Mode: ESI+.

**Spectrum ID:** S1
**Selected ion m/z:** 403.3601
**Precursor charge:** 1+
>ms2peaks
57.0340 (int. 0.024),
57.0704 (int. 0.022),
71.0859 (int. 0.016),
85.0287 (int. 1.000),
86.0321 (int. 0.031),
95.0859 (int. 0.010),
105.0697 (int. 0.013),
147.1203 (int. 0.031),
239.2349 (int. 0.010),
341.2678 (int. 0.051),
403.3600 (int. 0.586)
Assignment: Fragments with one fitting formula: 85.0287 C4H5O2+. Ranked ion formulas (unconfirmed): C24H51O2S+ (score 0.18, explains 78%). Retention 6.2 min. Energy setting: 40.

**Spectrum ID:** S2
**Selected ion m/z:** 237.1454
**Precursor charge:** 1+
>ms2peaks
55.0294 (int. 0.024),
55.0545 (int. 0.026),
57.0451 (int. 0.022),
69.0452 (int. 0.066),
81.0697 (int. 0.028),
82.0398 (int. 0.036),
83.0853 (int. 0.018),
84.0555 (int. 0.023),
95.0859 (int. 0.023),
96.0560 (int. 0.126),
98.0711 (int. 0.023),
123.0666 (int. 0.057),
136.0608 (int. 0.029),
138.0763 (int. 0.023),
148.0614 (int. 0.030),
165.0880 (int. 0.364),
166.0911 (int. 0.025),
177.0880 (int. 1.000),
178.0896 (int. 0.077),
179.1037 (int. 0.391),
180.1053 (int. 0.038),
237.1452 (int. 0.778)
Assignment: Fragments with one fitting formula: 123.0666 C5H7N4+, 96.0560 C4H6N3+. Ranked ion formulas (unconfirmed): C10H17N6O+ (score 0.43, explains 83%). Retention 6.3 min. Energy setting: 40.

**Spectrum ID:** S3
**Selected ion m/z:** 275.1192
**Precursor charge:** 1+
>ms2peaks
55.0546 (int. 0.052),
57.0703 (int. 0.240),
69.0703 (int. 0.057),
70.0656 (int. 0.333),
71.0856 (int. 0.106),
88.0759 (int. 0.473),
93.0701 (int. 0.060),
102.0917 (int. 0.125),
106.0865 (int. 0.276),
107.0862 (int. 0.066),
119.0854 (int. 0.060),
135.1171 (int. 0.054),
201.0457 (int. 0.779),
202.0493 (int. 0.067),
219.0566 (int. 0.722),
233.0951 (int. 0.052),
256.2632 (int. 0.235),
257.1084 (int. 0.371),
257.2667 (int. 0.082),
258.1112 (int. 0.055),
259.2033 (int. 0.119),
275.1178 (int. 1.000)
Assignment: Mass differences fit H2O to 257.1084, C4H8 to 219.0566. Fragments with one fitting formula: 106.0865 C4H12NO2+, 88.0759 C4H10NO+, 70.0656 C4H8N+. Retention 6.4 min. Energy setting: 40.

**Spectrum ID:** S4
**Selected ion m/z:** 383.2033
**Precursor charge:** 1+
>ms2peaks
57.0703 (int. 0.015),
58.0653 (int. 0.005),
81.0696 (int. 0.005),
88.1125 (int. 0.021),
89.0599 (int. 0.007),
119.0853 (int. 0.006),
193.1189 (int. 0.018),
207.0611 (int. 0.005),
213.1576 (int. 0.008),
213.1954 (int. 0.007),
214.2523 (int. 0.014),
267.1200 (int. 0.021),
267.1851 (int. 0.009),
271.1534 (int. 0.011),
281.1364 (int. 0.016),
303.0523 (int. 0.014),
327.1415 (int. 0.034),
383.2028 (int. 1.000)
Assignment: Mass differences fit C4H8 to 327.1415. Fragment formulas: 327.1415 C14H24NaO7+, 267.1200 C12H20NaO5+. Tentatively Tributyl citrate, CCCCOC(=O)CC(O)(CC(=O)OCCCC)C(=O)OCCCC or a related isomer (C18H32O7, [M+Na]+). Likely class: Carboxylic acids and derivatives. (p = 0.58). Retention 6.3 min. Energy setting: 40.
Chance of each structure for C18H32O7 [M+Na]+: Tributyl citrate, CCCCOC(=O)CC(O)(CC(=O)OCCCC)C(=O)OCCCC (0.34); tris(2-methylpropyl) 2-hydroxypropane-1,2,3-tricarboxylate, CC(C)COC(=O)CC(O)(CC(=O)OCC(C)C)C(=O)OCC(C)C (0.09); none of these (0.57)

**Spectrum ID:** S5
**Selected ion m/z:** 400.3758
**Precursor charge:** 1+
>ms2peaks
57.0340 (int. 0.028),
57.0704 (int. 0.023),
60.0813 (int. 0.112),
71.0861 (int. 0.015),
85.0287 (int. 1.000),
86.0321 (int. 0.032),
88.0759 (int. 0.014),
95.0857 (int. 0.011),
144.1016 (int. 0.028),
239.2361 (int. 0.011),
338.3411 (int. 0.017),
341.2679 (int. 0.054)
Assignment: Peaks explained: 85.0287 C4H5O2+, 60.0813 C3H10N+. Tentative composition C24H50NO3+. (p = 0.67) The spectrum may be mixed. Retention 6.2 min. Energy setting: 40.
Chance of each structure for C24H49NO3 [M+H]+: CCCCCCCCCCCCCCCCCOC(CC(=O)[O-])C[N+](C)(C)C (in silico) (0.17); none of these (0.83)

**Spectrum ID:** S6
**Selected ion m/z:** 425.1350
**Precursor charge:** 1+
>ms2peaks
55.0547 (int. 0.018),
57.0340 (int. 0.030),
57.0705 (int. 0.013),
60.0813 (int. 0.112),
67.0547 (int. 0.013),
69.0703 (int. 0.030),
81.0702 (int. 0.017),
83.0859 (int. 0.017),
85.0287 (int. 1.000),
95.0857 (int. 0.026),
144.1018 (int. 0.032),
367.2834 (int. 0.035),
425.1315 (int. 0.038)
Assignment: [M+K]+ of C22H26O6; best candidate, uncertain: Cc1ccc(C2OC3COC(c4ccc(C)cc4)OC3C(C(O)CO)O2)cc1. This ion alone may not settle the call. (p = 0.52). Retention 6.2 min. Energy setting: 40.

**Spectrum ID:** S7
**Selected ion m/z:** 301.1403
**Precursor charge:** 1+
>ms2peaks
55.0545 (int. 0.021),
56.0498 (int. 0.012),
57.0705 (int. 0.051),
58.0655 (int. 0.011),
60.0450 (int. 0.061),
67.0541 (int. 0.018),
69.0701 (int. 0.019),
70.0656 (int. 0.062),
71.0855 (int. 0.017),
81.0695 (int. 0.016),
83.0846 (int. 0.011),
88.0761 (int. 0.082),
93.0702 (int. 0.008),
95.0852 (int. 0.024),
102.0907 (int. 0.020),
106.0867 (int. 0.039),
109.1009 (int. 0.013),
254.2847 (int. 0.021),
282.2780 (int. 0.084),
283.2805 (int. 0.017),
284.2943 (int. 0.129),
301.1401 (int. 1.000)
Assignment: Fragments with one fitting formula: 88.0761 C4H10NO+, 70.0656 C4H8N+, 60.0450 C2H6NO+. Retention 6.2 min. Energy setting: 40.

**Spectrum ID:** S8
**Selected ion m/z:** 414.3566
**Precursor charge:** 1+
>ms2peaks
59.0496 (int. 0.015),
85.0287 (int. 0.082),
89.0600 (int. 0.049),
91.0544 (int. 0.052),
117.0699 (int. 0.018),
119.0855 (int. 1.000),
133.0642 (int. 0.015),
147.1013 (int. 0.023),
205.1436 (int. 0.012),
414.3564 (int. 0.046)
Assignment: Main product ions: 119.0855 C9H11+, 91.0544 C7H7+, 85.0287 C4H5O2+. Tentative composition C24H48NO4+. (p = 0.75) The spectrum may be mixed. Retention 6.3 min. Energy setting: 40.

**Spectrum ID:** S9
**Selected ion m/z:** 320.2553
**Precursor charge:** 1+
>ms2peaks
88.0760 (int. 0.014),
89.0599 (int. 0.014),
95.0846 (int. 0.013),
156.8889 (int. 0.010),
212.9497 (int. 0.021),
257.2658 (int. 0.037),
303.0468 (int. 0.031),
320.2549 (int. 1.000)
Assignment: The ion is C18H35NNaO2+. This ion alone may not settle the call. Retention 6.4 min. Energy setting: 40.

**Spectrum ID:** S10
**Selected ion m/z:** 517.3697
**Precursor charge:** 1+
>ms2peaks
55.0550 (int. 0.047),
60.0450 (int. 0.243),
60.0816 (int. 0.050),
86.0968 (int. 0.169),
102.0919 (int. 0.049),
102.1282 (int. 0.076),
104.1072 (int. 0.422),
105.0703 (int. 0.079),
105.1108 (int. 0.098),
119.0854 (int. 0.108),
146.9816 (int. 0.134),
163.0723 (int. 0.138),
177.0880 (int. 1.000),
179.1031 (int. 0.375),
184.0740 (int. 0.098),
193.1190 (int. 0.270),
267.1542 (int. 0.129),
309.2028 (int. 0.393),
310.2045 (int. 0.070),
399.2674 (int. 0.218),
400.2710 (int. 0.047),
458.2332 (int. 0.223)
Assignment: Fragments with one fitting formula: 104.1072 C5H14NO+, 86.0968 C5H12N+, 60.0450 C2H6NO+. Retention 6.3 min. Energy setting: 40.

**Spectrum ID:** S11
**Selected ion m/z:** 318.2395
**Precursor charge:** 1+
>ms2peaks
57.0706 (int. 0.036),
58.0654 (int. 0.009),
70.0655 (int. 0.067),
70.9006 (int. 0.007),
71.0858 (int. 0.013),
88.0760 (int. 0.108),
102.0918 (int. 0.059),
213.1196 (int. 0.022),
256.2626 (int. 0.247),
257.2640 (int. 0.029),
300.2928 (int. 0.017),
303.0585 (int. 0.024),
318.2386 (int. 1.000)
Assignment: Fragments with one fitting formula: 102.0918 C5H12NO+, 88.0760 C4H10NO+, 70.0655 C4H8N+. Retention 6.3 min. Energy setting: 40.

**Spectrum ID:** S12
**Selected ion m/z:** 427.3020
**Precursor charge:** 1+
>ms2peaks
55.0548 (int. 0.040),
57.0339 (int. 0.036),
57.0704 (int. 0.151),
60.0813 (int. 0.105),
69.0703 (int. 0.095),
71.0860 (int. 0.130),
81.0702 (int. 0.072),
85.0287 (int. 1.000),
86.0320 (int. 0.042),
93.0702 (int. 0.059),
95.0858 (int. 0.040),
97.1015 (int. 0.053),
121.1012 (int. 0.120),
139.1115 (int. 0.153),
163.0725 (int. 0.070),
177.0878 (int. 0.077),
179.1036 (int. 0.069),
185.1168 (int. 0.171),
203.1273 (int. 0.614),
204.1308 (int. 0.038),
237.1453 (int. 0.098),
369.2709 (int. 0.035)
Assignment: Fragments with one fitting formula: 139.1115 C9H15O+, 85.0287 C4H5O2+, 57.0704 C4H9+. The spectrum may be mixed. Retention 6.3 min. Energy setting: 40.

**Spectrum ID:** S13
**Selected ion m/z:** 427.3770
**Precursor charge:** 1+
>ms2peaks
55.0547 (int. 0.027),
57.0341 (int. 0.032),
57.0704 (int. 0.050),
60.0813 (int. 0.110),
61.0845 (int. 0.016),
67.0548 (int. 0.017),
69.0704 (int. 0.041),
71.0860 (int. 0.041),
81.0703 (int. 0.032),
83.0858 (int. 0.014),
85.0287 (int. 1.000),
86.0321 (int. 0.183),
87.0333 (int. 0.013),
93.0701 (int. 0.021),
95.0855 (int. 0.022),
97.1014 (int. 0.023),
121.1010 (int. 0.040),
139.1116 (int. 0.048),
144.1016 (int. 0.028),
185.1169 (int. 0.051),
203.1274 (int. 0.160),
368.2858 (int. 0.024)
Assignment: Tentative composition C26H51O4+. This spectrum alone may not be enough to confirm it. (p = 0.74) The spectrum may be mixed. Retention 6.2 min. Energy setting: 40.
Chance of each structure for C26H50O4 [M+H]+: bis (2ethylhexyl) sebacate, CCCCC(CC)COC(=O)CCCCCCCCC(=O)OCC(CC)CCCC (0.19); Dioctyl sebacate, CCCCCCCCOC(=O)CCCCCCCCC(=O)OCCCCCCCC (0.11); bis(6-methylheptyl) decanedioate, CC(C)CCCCCOC(=O)CCCCCCCCC(=O)OCCCCCC(C)C (0.03); none of these (0.67)

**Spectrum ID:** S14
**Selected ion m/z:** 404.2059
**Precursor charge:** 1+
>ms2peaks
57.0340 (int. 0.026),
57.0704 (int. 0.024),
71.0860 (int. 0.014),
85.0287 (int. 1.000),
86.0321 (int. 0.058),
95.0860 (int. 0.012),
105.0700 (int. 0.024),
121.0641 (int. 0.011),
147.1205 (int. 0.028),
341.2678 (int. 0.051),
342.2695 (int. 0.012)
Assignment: Tentative composition C22H30NO6+. (p = 0.56) The spectrum may be mixed. Retention 6.2 min. Energy setting: 40.
Chance of each structure for C22H26O6 [M+NH4]+: Tofogliflozin, CCc1ccc(Cc2ccc3c(c2)C2(OC3)OC(CO)C(O)C(O)C2O)cc1 (0.30); Cc1ccc(C2OC3COC(c4ccc(C)cc4)OC3C(C(O)CO)O2)cc1 (0.03); none of these (0.67)

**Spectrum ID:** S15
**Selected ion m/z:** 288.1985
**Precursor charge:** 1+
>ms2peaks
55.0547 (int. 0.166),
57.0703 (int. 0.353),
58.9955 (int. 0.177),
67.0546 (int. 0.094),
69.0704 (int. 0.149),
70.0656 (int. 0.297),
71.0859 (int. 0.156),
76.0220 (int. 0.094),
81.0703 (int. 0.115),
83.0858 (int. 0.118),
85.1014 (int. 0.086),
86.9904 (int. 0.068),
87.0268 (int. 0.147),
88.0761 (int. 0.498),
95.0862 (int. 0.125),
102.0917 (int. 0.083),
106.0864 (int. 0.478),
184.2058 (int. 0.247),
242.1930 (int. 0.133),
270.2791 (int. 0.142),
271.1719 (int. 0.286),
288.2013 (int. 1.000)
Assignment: Mass differences fit NH3 to 271.1719. Fragment formulas: 271.1719 C15H27O2S+, 184.2058 C12H26N+, 106.0864 C4H12NO2+, 88.0761 C4H10NO+, 70.0656 C4H8N+, 57.0703 C4H9+. Tentatively 2-undecyl-1,3-thiazolidine-4-carboxylic Acid, CCCCCCCCCCCC1NC(C(=O)O)CS1 or a related isomer (C15H29NO2S, [M+H]+). Likely class: Carboxylic acids and derivatives. (p = 0.56) The spectrum may be mixed. Retention 6.3 min. Energy setting: 40.
Chance of each structure for C15H29NO2S [M+H]+: 2-undecyl-1,3-thiazolidine-4-carboxylic Acid, CCCCCCCCCCCC1NC(C(=O)O)CS1 (0.56); 2-undecan-2-yl-1,3-thiazolidine-4-carboxylic acid, CCCCCCCCCC(C)C1NC(C(=O)O)CS1 (0.03); none of these (0.41)

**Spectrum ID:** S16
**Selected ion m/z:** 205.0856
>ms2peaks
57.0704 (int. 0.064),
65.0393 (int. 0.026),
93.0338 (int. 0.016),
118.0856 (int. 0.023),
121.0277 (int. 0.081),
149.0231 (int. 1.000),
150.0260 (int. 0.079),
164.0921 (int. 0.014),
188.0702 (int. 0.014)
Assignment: Mass differences fit C4H8 to 149.0231. Fragment formulas: 149.0231 C8H5O3+, 121.0277 C7H5O2+. Likely Monobutyl phthalate, CCCCOC(=O)c1ccccc1C(=O)O (C12H14O4, [M+H-H2O]+). Likely class: Benzene and substituted derivatives. (p = 0.82). Retention 6.3 min. Energy setting: 40.
Chance of each structure for C12H14O4 [M+H-H2O]+: Monobutyl phthalate, CCCCOC(=O)c1ccccc1C(=O)O (0.82); none of these (0.18)

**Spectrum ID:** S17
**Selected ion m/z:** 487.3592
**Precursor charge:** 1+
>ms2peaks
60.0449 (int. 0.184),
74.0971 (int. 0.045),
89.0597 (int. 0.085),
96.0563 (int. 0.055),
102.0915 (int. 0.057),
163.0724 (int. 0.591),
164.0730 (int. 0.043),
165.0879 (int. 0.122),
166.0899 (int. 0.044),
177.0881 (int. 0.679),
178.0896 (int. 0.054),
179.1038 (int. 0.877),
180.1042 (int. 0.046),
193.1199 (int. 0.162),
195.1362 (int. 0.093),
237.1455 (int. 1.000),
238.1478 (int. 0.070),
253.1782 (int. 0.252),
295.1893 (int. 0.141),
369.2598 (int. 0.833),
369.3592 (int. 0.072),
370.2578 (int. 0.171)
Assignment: Fragments with one fitting formula: 102.0915 C5H12NO+, 89.0597 C4H9O2+, 60.0449 C2H6NO+. Retention 6.3 min. Energy setting: 40.

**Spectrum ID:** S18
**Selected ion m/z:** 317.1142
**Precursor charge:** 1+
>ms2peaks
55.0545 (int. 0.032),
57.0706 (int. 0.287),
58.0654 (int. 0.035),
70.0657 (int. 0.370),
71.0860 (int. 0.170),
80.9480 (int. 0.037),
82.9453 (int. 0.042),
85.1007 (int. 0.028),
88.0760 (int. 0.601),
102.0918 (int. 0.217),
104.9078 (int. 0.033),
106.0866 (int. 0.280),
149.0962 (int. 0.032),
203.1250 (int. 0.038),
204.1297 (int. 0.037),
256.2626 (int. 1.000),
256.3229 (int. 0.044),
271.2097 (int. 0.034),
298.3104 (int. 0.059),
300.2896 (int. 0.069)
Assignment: Fragments with one fitting formula: 88.0760 C4H10NO+, 70.0657 C4H8N+, 57.0706 C4H9+. Retention 6.3 min. Energy setting: 40.

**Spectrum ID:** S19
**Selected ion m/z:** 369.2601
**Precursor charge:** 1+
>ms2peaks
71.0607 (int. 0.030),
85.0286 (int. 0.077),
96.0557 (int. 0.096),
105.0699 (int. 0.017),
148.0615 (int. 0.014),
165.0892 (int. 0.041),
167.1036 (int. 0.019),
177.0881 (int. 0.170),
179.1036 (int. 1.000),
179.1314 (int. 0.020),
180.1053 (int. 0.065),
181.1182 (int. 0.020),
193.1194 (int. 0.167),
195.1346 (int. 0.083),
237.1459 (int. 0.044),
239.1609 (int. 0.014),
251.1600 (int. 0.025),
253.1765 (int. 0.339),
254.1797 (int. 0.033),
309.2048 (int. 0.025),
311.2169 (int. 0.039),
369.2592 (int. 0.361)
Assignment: Fragments with one fitting formula: 96.0557 C4H6N3+, 85.0286 C4H5O2+. Ranked ion formulas (unconfirmed): C17H33N6O3+ (score 0.09, explains 75%). Retention 6.3 min. Energy setting: 40.

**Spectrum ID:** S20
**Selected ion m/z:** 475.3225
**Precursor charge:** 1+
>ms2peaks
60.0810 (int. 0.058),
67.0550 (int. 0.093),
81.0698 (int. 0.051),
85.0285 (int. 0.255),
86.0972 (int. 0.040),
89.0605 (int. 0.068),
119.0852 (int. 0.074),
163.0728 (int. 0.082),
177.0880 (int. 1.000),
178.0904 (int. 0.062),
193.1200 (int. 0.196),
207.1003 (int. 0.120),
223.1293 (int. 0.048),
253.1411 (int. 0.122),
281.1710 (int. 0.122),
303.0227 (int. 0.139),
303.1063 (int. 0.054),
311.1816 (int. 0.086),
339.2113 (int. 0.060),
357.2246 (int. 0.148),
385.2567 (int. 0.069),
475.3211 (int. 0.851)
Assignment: Fragments with one fitting formula: 119.0852 C9H11+, 85.0285 C4H5O2+, 60.0810 C3H10N+. Retention 6.2 min. Energy setting: 40.

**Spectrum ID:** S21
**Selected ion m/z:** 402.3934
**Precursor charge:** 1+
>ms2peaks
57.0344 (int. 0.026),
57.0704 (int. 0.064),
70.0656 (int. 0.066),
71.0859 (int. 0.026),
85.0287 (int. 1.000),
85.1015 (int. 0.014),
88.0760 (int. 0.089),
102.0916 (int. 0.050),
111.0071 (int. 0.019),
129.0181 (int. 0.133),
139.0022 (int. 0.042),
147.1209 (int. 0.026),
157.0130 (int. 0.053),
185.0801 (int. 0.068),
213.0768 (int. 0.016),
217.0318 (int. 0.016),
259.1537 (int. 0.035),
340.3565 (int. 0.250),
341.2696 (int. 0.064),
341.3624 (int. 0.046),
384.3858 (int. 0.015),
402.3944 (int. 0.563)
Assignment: Tentative composition C24H52NO3+. This spectrum alone may not be enough to confirm it. (p = 0.77). Retention 6.3 min. Energy setting: 40.

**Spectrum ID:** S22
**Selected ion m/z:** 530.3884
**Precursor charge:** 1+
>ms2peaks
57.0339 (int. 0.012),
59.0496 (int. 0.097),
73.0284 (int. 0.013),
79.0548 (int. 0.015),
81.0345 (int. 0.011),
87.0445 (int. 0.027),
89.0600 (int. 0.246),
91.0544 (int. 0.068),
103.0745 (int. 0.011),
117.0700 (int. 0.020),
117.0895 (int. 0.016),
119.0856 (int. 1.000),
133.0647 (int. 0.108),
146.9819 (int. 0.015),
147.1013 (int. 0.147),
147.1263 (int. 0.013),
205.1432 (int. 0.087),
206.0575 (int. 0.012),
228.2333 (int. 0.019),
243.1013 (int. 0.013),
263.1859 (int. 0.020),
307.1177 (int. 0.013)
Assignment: Peaks explained: 147.1013 C7H15O3+, 119.0856 C9H11+, 89.0600 C4H9O2+. Tentative composition C25H56NO10+. (p = 0.69). Retention 6.3 min. Energy setting: 40.
Chance of each structure for C25H52O10 [M+NH4]+: CC(CO)OCC(C)OCC(C)OCC(C)OCC(C)OCC(C)OCC(C)OCCOCCO (in silico) (0.09); COCC(O)COC(C)COC(C)COC(C)COC(C)COC(C)COC(C)COC(C)CO (0.07); none of these (0.84)

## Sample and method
Source: Homo sapiens
Mass spectrometer: Thermo Orbitrap Exploris 120
Sample: method: positive ion mode, C18; material: whole blood; chromatography: Reversed phase; ACQUITY UPLC BEH C18 (100 x 2.1mm,1.7um)
Study: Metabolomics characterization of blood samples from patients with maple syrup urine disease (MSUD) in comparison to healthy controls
